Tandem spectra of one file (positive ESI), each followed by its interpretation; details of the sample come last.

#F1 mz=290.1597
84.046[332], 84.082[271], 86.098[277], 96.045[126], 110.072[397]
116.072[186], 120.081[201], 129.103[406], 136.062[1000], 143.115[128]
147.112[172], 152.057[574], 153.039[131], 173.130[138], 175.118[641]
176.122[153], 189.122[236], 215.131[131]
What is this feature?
Neutral losses: C2H5NO2 to 215.131. Fragments with one fitting formula: 129.103 C6H13N2O+, 96.045 C5H6NO+. RT = 144 s

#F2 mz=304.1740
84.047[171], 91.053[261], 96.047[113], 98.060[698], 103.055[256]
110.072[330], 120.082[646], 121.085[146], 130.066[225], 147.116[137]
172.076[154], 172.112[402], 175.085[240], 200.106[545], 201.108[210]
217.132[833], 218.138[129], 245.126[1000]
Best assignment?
Likely N=C(N)NCCCC1NC(=O)C(Cc2ccccc2)NC1=O or a close isomer (C15H21N5O2, [M+H]+). (p = 0.70). RT = 148 s.
Structure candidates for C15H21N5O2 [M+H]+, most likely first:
N=C(N)NCCCC1NC(=O)C(Cc2ccccc2)NC1=O 0.70
other 0.30
Annotated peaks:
245.126 C12H15N5O+•
217.132 C11H15N5+•
200.106 C11H12N4+•
175.085 C8H9N5+•
172.112 C12H14N+
172.076 C11H10NO+
130.066 C9H8N+
110.072 C5H8N3+
103.055 C8H7+
98.060 C5H8NO+

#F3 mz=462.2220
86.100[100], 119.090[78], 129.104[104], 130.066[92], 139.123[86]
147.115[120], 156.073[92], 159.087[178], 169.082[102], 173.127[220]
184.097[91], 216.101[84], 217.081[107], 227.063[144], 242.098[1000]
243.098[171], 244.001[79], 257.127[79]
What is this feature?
Fragments with one fitting formula: 139.123 C8H15N2+, 130.066 C9H8N+. RT = 80 s

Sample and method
Organism: Mus musculus
Mass spectrometer: maXis 4G
Treatment: vehicle
Extract: methanol-water (7:3)
Material: caecum
Data set: Bile acids gavage experiment
